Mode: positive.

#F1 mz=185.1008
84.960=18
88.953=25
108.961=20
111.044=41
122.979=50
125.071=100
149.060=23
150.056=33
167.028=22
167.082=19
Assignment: Tentative composition C9H14NO3+. The selected precursor is its M+1 isotope peak. Retention time: 5.7 min.

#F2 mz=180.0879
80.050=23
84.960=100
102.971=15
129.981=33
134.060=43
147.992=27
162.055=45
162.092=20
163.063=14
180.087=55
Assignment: Fragments with one fitting formula: 134.060 C8H8NO+. No formula scored well. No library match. Retention time: 5.7 min.

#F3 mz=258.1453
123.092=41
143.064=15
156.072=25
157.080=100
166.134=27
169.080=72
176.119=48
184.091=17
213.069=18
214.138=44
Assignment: Fragments with one fitting formula: 166.134 C9H16N3+, 123.092 C7H11N2+. No formula scored well. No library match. Retention time: 5.7 min.

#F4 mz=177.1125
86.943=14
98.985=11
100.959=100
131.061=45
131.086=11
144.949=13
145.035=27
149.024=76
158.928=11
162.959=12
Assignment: Fragments with one fitting formula: 131.061 C8H7N2+. No formula scored well. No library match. Retention time: 5.7 min.

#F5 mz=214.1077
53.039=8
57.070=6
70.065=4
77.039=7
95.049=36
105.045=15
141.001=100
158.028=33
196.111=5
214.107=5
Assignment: Fragments with one fitting formula: 105.045 C6H5N2+, 95.049 C6H7O+, 77.039 C6H5+, 57.070 C4H9+, 53.039 C4H5+. No formula scored well. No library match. Retention time: 5.8 min.

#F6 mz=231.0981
84.081=38 "C5H10N+"
123.092=92 "C7H11N2+"
126.092=20 "C7H12NO+"
127.087=20 "C6H11N2O+"
130.087=23 "C6H12NO2+"
141.001=21
155.071=67 "C8H11O3+ (loss of CH4N2O2)"
157.086=51 "C8H13O3+ (loss of CH2N2O2)"
158.028=18
213.124=100
Assignment: Composition C9H15N2O5+; not identified further. A better scan would help confirm this. Confidence 0.95. Retention time: 5.8 min.

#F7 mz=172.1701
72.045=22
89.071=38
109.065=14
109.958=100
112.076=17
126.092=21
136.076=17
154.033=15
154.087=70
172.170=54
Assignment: Tentative composition C10H22NO+. Much of the strong signal is not assigned to this ion. Retention time: 5.9 min.

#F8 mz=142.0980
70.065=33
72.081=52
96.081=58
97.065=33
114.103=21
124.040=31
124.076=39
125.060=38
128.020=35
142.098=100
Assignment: Ion C6H12N3O+, likely [M+H]+ of C6H11N3O; structure open. Retention time: 5.9 min.

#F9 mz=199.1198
69.070=10 "C5H9+"
74.097=58 "C4H12N+"
100.076=100 "C5H10NO+ (loss of C3H5N3O)"
135.092=13
151.087=39
153.092=6
156.065=19 "C5H8N4O2+•"
163.087=17
171.088=54 "C6H11N4O2+ (loss of C2H4)"
181.100=12
Assignment: Ion C8H15N4O2+, likely [M+H]+ of C8H14N4O2; structure open. Confidence 0.82. Retention time: 6.0 min.

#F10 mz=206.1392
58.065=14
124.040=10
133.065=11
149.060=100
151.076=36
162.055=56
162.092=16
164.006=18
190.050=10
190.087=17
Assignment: Fragments with one fitting formula: 58.065 C3H8N+. No formula scored well. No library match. Retention time: 6.1 min.

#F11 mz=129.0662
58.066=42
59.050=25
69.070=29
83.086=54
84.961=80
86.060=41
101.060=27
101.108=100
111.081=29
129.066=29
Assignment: Ion C5H9N2O2+, likely [M+H]+ of C5H8N2O2; structure open. Retention time: 6.1 min.

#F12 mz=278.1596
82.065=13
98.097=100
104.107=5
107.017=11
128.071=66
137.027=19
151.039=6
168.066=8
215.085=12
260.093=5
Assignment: Neutral losses: C6H12O6 to 98.097. Fragments with one fitting formula: 128.071 C6H10NO2+, 104.107 C5H14NO+, 98.097 C6H12N+, 82.065 C5H8N+. No formula scored well. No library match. Retention time: 6.1 min.

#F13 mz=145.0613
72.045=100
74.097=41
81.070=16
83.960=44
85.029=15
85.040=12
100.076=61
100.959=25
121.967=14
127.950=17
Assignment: Composition C5H9N2O3+; not identified further. A better scan would help confirm this. Much of the strong signal is not assigned to this ion. Retention time: 6.2 min.

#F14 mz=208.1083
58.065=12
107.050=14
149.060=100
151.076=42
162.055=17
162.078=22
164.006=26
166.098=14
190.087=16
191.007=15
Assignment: Neutral losses: C2H2O to 166.098. Fragments with one fitting formula: 166.098 C8H12N3O+, 162.078 C7H8N5+, 151.076 C9H11O2+, 107.050 C7H7O+, 58.065 C3H8N+. Candidate ion formulas, none certain: C10H14N3O2+ 0.10. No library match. Retention time: 6.2 min.

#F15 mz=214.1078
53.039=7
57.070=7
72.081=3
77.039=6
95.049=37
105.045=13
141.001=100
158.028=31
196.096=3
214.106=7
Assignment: Tentative composition C10H16NO4+. The call may need more than this one scan. Much of the strong signal is not assigned to this ion. Retention time: 6.3 min.

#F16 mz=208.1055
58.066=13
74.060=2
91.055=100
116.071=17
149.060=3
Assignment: Fragments with one fitting formula: 116.071 C5H10NO2+, 58.066 C3H8N+. No formula scored well. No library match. Retention time: 6.3 min.

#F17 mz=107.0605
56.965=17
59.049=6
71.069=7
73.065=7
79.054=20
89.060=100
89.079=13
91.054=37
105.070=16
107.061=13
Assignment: Tentative composition C6H7N2+. The call may need more than this one scan. Much of the strong signal is not assigned to this ion. Retention time: 6.3 min.

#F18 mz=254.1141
57.045=2
62.060=2
98.985=2
104.107=2
154.062=2
193.073=3
198.088=100 "C8H12N3O3+ (loss of C3H4O)"
212.104=6 "C9H14N3O3+ (loss of C2H2O)"
223.083=10
237.099=39
Assignment: Composition C11H16N3O4+; not identified further. A better scan would help confirm this. Confidence 0.92. Retention time: 6.4 min.

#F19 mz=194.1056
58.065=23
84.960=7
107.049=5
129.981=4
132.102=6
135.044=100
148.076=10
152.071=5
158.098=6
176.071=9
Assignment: Fragments with one fitting formula: 152.071 C8H10NO2+, 148.076 C9H10NO+, 58.065 C3H8N+. No formula scored well. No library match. Retention time: 6.4 min.

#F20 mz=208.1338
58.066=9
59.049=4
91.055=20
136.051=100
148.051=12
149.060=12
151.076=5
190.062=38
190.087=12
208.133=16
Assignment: Composition C12H18NO2+; not identified further. A better scan would help confirm this. Retention time: 6.5 min.

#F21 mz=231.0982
84.081=100 "C5H10N+"
110.060=55 "C6H8NO+"
122.072=88
126.092=72 "C7H12NO+"
127.050=50 "C5H7N2O2+"
128.954=51
130.087=81 "C6H12NO2+"
141.001=64
158.027=53
172.097=47 "C8H14NO3+ (loss of CHNO2)"
Assignment: Composition C9H15N2O5+; not identified further. A better scan would help confirm this. Confidence 0.95. Retention time: 6.5 min.

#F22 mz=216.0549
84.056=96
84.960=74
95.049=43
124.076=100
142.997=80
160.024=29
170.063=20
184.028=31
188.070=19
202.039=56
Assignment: Neutral losses: CH4O to 184.028. Fragments with one fitting formula: 124.076 C7H10NO+, 95.049 C6H7O+, 84.056 C3H6N3+. No formula scored well. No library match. Retention time: 6.5 min.

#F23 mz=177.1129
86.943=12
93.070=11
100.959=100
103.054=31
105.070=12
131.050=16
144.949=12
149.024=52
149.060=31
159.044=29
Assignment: No formula scored well. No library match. Retention time: 6.5 min.

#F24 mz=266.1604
58.065=64 "C3H8N+"
71.049=29 "C4H7O+"
91.054=100 "C7H7+"
127.073=13
128.076=8
131.071=7 "C6H11O3+"
136.112=14 "C9H14N+"
139.073=13
140.077=8
174.113=20 "C8H16NO3+ (loss of C3H8O3)"
Assignment: Tentative composition C11H24NO6+. A better scan would help confirm this. Confidence 0.78. Retention time: 6.5 min.

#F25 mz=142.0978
56.050=19 "C3H6N+ (loss of C3H6N2O)"
70.065=30 "C4H8N+ (loss of C2H4N2O)"
72.081=100 "C4H10N+ (loss of C2H2N2O)"
84.044=12 "C4H6NO+ (loss of C2H6N2)"
96.081=40
100.076=24 "C5H10NO+ (loss of CH2N2)"
114.103=25 "C5H12N3+ (loss of CO)"
124.076=97
128.019=15
142.098=96 "C6H12N3O+ (precursor)"
Assignment: Ion C6H12N3O+, likely [M+H]+ of C6H11N3O; structure open. Confidence 0.76. Retention time: 6.5 min.

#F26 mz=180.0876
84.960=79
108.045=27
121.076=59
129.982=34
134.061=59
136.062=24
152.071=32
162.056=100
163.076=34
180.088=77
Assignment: Fragments with one fitting formula: 136.062 C5H6N5+. Often a marker: 136.062 (protonated adenine); isomers are possible. No formula scored well. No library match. Retention time: 6.5 min.

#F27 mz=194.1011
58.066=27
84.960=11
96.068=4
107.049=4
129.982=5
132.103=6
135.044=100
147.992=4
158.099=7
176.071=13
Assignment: Tentative composition C10H13N2O2+. The selected precursor is its M+1 isotope peak. Confidence 0.89. Retention time: 6.6 min.

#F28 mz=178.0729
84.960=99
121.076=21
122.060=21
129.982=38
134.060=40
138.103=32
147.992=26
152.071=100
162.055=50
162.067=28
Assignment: Fragments with one fitting formula: 122.060 C7H8NO+, 121.076 C7H9N2+. No formula scored well. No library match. Retention time: 6.6 min.

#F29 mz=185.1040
93.070=8
108.961=10
111.045=23
121.065=9
139.076=10
149.060=10
149.072=9
167.070=8
170.080=100 "C6H10N4O2+•"
185.104=73 "C7H13N4O2+ (precursor)"
Assignment: Ion C7H13N4O2+, likely [M+H]+ of C7H12N4O2; structure open. Confidence 0.85. Retention time: 6.7 min.

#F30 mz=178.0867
84.960=100
102.970=24
129.982=46
134.060=91 "C8H8NO+ (loss of C2H4O)"
136.076=53 "C8H10NO+ (loss of C2H2O)"
147.992=33
149.047=63 "C8H7NO2+•"
152.071=31 "C8H10NO2+ (loss of C2H2)"
162.055=53 "C9H8NO2+ (loss of CH4)"
162.091=27
Assignment: Ion C10H12NO2+, likely [M+H]+ of C10H11NO2; structure open. Confidence 0.86. Retention time: 6.7 min.

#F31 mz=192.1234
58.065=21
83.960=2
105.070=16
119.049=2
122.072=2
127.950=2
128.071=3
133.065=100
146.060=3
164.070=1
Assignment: Tentative composition C8H18NO4+. The call may need more than this one scan. Retention time: 6.7 min.

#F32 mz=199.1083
70.029=11 "C3H4NO+"
73.029=16 "C3H5O2+"
81.070=17 "C6H9+"
95.086=20 "C7H11+"
101.060=11 "C5H9O2+ (loss of C4H6N2O)"
109.101=15 "C8H13+ (loss of CH2N2O3)"
114.055=100 "C5H8NO2+ (loss of C4H7NO)"
123.081=23 "C8H11O+ (loss of CH4N2O2)"
137.097=11
165.092=22
Assignment: Ion C9H15N2O3+, likely [M+H]+ of C9H14N2O3; structure open. A better scan would help confirm this. Confidence 0.72. Retention time: 6.7 min.

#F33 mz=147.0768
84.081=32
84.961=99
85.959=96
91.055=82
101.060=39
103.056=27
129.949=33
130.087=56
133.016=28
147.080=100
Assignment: Ion C5H11N2O3+, likely [M+H]+ of C5H10N2O3; structure open. Retention time: 6.7 min.

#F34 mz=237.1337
57.034=6 "C3H5O+"
81.070=14 "C6H9+"
99.081=24 "C6H11O+"
103.039=100 "C4H7O3+"
159.066=9 "C7H11O4+ (loss of C3H10O2)"
160.069=24
191.083=8
192.101=11
219.077=6
219.115=7
Assignment: Ion C10H21O6+, likely [M+H]+ of C10H20O6; structure open. Confidence 0.88. Retention time: 6.7 min.

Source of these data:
Mass spectrometer: Q Exactive
Preparation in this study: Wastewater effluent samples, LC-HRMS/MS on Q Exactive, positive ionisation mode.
Method: positive mode LC-MS/MS Q Exactive
Material: wastewater effluent
Study: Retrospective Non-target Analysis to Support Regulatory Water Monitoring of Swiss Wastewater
